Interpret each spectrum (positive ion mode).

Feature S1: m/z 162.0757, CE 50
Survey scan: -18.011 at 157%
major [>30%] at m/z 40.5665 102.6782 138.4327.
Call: Tentative composition C6H12NO4+. Another ion of the same compound would help confirm this. Some main peaks are unassigned, so the spectrum may be mixed. tR 64 s.

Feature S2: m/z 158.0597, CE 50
major [>30%] at m/z 70.9031 95.0034 130.0655 [C9H8N+].
Call: Tentative composition C10H8NO+. The spectrum may be mixed. tR 68 s.

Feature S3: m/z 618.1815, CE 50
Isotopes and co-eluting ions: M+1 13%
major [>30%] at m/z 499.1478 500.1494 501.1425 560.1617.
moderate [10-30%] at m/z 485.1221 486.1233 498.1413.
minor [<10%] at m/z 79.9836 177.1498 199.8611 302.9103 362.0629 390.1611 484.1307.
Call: No annotation. tR 296 s.

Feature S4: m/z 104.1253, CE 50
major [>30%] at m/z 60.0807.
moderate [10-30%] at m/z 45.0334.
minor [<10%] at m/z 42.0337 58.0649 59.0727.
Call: Unknown. The spectrum may be mixed. tR 222 s.

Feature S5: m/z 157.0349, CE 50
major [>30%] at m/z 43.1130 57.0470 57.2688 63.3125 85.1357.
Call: Tentative composition C4H13O2S2+. Another ion of the same compound would help confirm this. Some main peaks are unassigned, so the spectrum may be mixed. tR 75 s.

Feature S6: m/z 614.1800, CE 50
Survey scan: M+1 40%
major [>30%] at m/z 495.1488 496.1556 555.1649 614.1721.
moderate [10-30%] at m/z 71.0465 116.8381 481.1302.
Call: Unassigned. tR 374 s.

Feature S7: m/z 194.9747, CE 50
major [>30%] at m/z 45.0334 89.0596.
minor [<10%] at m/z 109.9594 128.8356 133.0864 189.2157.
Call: Unassigned. The spectrum may be mixed. tR 59 s.

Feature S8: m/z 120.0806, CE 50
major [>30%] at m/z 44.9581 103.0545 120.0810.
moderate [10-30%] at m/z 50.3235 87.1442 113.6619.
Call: Ion formula C8H10N+; adduct and structure open. May be an in-source fragment. tR 337 s.

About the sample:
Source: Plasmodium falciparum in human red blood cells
Instrument: Thermo Orbitrap Exploris 240
Time: 12 h
Strain: PfD7-GFP
Treatment: vehicle (DMSO)
Material: red blood cells
Health: infected
Run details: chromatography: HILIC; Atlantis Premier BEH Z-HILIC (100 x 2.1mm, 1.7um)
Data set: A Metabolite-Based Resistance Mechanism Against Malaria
